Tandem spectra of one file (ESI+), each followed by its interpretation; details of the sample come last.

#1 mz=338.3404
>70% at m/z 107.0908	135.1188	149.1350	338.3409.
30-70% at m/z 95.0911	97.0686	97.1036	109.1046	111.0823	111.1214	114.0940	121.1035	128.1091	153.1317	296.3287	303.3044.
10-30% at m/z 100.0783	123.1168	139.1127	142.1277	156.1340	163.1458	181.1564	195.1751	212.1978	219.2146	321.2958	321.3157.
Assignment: Composition C22H44NO+; not identified further. This scan alone may not settle the call. Some main peaks are unassigned, so the spectrum may be mixed. Elutes at 8.2 min.

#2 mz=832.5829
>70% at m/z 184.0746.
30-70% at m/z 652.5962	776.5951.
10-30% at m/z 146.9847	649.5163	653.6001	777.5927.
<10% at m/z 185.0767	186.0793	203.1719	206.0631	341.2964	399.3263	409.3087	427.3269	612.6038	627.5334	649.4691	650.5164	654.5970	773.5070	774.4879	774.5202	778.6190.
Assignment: A weak lead: PC 40:7, C48H82NO8P, [M+H]+. This scan alone may not settle the call. Confidence 0.66. Elutes at 8.0 min.
Peak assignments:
  m/z 146.9847 C4H4O4P+
  m/z 773.5070 C45H74O8P+
  m/z 776.5951 C46H83NO6P+

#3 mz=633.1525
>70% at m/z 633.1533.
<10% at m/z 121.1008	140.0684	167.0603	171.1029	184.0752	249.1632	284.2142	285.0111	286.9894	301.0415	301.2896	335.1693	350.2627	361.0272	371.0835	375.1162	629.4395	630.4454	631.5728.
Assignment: Likely siloxane background ion. This scan alone may not settle the call. Confidence 0.93. Elutes at 8.1 min.

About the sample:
Source given for the study: animalia
Instrument: maXis
Preparation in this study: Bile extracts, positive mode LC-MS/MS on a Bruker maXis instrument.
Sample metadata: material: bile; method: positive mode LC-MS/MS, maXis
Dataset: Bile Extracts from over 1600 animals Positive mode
